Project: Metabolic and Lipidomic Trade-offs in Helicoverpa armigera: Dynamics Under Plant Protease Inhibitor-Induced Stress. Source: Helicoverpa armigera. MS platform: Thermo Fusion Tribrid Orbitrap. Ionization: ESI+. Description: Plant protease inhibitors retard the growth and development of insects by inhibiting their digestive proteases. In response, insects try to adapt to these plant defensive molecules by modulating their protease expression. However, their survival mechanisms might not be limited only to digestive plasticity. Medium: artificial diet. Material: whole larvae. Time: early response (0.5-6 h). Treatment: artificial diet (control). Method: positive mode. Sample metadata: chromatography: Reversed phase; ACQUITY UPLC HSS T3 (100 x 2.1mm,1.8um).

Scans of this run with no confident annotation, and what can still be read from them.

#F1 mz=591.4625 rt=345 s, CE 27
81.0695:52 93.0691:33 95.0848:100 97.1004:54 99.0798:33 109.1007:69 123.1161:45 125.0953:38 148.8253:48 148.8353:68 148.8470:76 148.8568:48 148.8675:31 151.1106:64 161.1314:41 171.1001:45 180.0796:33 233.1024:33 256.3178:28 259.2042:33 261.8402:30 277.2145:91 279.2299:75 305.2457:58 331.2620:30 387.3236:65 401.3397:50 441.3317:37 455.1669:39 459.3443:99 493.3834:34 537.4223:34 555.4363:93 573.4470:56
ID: [M+H]+ of C36H62O6; a weak lead is CCCCCC1OC1CC=CCCCCCCC(C(=O)O)C(CCCCCCC=CCC1OC1CCCCC)C(=O)O or something close to it. Confidence 0.51.
Assigned peaks: 81.0695: C6H9+; 93.0691: C7H9+; 95.0848: C7H11+; 97.1004: C7H13+; 99.0798: C6H11O+; 109.1007: C8H13+; 123.1161: C9H15+; 125.0953: C8H13O+; 151.1106: C10H15O+; 161.1314: C12H17+; 171.1001: C9H15O3+; 259.2042: C18H27O+; 277.2145: C18H29O2+; 279.2299: C18H31O2+; 305.2457: C20H33O2+; 331.2620: C22H35O2+; 387.3236: C26H43O2+; 401.3397: C27H45O2+; 459.3443: C29H47O4+; 555.4363: C36H59O4+; 573.4470: C36H61O5+
Ranked candidates: CCCCCC1OC1CC=CCCCCCCC(C(=O)O)C(CCCCCCC=CCC1OC1CCCCC)C(=O)O as [M+H]+, p=10%; 6,14,23,31-tetrahydroxyhexatriacontane-8,16,21,29-tetrone, CCCCCC(O)CC(=O)CCCCCC(O)CC(=O)CCCCC(=O)CC(O)CCCCCC(=O)CC(O)CCCCC as [M+H-2H2O]+, p=4%; none of these, p=86%

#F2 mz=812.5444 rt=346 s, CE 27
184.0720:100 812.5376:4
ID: Likely the lipid PC 36:5;O2 (C44H78NO10P, [M+H]+). Confidence 0.72.
Assigned peaks: 184.0720: C5H15NO4P+; 812.5376: C44H79NO10P+ precursor

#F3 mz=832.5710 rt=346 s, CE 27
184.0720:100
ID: Tentative composition C44H83NO11P+. Class: Glycerophospholipids. Confidence 0.72.
Assigned peaks: 184.0720: C5H15NO4P+

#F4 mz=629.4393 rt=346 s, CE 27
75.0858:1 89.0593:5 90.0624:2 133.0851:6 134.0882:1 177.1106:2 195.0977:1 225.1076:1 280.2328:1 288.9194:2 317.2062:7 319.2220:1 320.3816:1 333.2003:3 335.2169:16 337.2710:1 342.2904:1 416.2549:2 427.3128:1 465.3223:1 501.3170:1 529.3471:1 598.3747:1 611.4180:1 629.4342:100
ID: Ion C36H62NaO7+, likely [M+Na]+ of C36H62O7; structure open. This scan alone may not settle the call. Confidence 0.72.
Assigned peaks: 195.0977: C9H16NaO3+; 225.1076: C10H18NaO4+; 317.2062: C18H30NaO3+; 319.2220: C18H32NaO3+; 335.2169: C18H32NaO4+; 337.2710: C21H37O3+; 501.3170: C28H46NaO6+; 529.3471: C30H50NaO6+; 629.4342: C36H62NaO7+ precursor

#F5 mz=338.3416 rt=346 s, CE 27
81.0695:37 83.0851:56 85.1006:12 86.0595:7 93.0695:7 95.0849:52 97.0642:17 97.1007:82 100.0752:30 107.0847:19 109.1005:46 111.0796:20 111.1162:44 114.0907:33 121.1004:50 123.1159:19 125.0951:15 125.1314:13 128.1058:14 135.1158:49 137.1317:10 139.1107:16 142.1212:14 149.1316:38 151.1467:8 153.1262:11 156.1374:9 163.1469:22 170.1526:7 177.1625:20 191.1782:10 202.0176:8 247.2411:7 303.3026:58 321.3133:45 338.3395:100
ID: Ion C22H44NO+, likely [M+H]+ of C22H43NO; structure open. Class: Fatty Acyls. Confidence 0.97.
Assigned peaks: 81.0695: C6H9+; 83.0851: C6H11+; 85.1006: C6H13+; 86.0595: C4H8NO+; 93.0695: C7H9+; 95.0849: C7H11+; 97.0642: C6H9O+; 97.1007: C7H13+; 100.0752: C5H10NO+; 107.0847: C8H11+; 109.1005: C8H13+; 111.0796: C7H11O+; 111.1162: C8H15+; 114.0907: C6H12NO+; 121.1004: C9H13+; 123.1159: C9H15+; 125.0951: C8H13O+; 125.1314: C9H17+; 128.1058: C7H14NO+; 135.1158: C10H15+; 137.1317: C10H17+; 139.1107: C9H15O+; 142.1212: C8H16NO+; 149.1316: C11H17+; 151.1467: C11H19+; 153.1262: C10H17O+; 156.1374: C9H18NO+; 163.1469: C12H19+; 170.1526: C10H20NO+; 177.1625: C13H21+; 303.3026: C22H39+; 321.3133: C22H41O+; 338.3395: C22H44NO+ precursor

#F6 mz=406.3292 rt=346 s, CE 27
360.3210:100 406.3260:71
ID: Tentative composition C23H45NNaO3+. Confidence 0.84.
Assigned peaks: 360.3210: C22H43NNaO+; 406.3260: C23H45NNaO3+ precursor

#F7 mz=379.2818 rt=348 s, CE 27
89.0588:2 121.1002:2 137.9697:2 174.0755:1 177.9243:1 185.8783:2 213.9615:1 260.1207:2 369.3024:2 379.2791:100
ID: Ion formula C21H40NaO4+; adduct and structure open. This ion alone may not settle the call.

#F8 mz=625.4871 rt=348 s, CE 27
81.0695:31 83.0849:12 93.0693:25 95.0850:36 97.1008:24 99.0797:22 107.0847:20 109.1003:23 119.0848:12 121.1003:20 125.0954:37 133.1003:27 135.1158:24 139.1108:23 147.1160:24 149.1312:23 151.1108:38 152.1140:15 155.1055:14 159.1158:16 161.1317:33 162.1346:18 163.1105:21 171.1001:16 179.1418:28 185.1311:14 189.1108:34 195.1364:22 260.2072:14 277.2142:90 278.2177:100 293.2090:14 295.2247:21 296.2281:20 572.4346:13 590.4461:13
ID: Neutral losses: H2O + NH3 to 590.4461. Small ions: 163.1105 C11H15O+, 161.1317 C12H17+, 159.1158 C12H15+, 155.1055 C9H15O2+, 151.1108 C10H15O+, 149.1312 C11H17+, 147.1160 C11H15+, 139.1108 C9H15O+, 135.1158 C10H15+, 133.1003 C10H13+, 125.0954 C8H13O+, 121.1003 C9H13+, 119.0848 C9H11+, 109.1003 C8H13+, 107.0847 C8H11+, 99.0797 C6H11O+, 97.1008 C7H13+, 95.0850 C7H11+, 93.0693 C7H9+, 83.0849 C6H11+, 81.0695 C6H9+. No formula scored well. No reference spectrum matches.

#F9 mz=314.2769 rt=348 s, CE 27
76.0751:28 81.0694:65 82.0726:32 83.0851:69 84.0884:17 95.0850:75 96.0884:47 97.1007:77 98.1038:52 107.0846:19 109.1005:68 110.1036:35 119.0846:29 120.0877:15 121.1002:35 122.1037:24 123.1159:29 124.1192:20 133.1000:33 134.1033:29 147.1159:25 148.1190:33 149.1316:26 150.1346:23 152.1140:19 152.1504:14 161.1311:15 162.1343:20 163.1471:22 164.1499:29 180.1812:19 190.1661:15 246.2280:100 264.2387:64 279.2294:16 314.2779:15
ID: Ion formula C19H37O3+; adduct and structure open. What was isolated is the M+1 isotope of that ion.

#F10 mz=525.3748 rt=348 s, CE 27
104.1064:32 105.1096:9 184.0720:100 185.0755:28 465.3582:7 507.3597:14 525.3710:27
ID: Ion formula C26H55NO7P+; adduct and structure open. Class: Glycerophospholipids. What was isolated is the M+1 isotope of that ion. Confidence 0.98.

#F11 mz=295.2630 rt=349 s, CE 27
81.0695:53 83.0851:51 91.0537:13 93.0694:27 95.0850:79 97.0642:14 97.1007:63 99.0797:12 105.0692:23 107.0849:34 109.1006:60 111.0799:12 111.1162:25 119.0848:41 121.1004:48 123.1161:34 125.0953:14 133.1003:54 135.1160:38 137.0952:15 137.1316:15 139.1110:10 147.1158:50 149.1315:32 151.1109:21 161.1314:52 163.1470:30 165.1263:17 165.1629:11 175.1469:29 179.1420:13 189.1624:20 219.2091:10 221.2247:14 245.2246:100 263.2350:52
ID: Ion C19H35O2+, likely [M+H]+ of C19H34O2; structure open. Class: Fatty Acyls. Confidence 0.83.
Assigned peaks: 81.0695: C6H9+; 83.0851: C6H11+; 91.0537: C7H7+; 93.0694: C7H9+; 95.0850: C7H11+; 97.0642: C6H9O+; 97.1007: C7H13+; 99.0797: C6H11O+; 105.0692: C8H9+; 107.0849: C8H11+; 109.1006: C8H13+; 111.0799: C7H11O+; 111.1162: C8H15+; 119.0848: C9H11+; 121.1004: C9H13+; 123.1161: C9H15+; 125.0953: C8H13O+; 133.1003: C10H13+; 135.1160: C10H15+; 137.0952: C9H13O+; 137.1316: C10H17+; 139.1110: C9H15O+; 147.1158: C11H15+; 149.1315: C11H17+; 151.1109: C10H15O+; 161.1314: C12H17+; 163.1470: C12H19+; 165.1263: C11H17O+; 165.1629: C12H21+; 179.1420: C12H19O+; 219.2091: C16H27+; 221.2247: C16H29+; 245.2246: C18H29+; 263.2350: C18H31O+

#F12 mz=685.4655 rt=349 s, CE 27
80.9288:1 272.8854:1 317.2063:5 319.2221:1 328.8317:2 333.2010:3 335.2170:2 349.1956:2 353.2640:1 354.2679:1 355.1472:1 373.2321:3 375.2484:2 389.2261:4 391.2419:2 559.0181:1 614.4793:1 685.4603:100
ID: Ranked ion formulas (unconfirmed): C39H66NaO8+ (73% of fragment height). The first would be C39H66O8 as [M+Na]+. Under C39H66NaO8+: main product ions: 391.2419 C21H36NaO5+, 389.2261 C21H34NaO5+, 375.2484 C21H36NaO4+, 373.2321 C21H34NaO4+, 353.2640 C19H38NaO4+, 349.1956 C18H30NaO5+, 335.2170 C18H32NaO4+, 333.2010 C18H30NaO4+, 319.2221 C18H32NaO3+, 317.2063 C18H30NaO3+. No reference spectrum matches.

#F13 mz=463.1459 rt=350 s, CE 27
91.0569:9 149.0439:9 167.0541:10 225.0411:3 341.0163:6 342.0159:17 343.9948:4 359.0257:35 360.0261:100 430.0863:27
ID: Reads as siloxane background ion. This scan alone may not settle the call. Confidence 0.93.

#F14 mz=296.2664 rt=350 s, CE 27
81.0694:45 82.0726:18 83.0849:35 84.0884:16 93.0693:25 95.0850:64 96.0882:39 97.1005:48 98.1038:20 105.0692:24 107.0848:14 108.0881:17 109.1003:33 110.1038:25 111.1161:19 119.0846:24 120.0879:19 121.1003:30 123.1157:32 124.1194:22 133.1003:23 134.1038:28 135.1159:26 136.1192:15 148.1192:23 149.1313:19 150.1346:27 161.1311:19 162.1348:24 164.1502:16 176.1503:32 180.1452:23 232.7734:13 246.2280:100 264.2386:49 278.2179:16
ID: Ion formula C19H35O2+; adduct and structure open. What was isolated is the M+1 isotope of that ion.

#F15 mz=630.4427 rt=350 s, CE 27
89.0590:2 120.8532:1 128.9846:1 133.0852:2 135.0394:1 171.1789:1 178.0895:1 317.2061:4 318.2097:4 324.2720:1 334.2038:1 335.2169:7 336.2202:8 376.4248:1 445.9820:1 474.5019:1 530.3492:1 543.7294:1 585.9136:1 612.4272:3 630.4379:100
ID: Tentative composition C36H62NaO7+. What was isolated is the M+1 isotope of that ion.
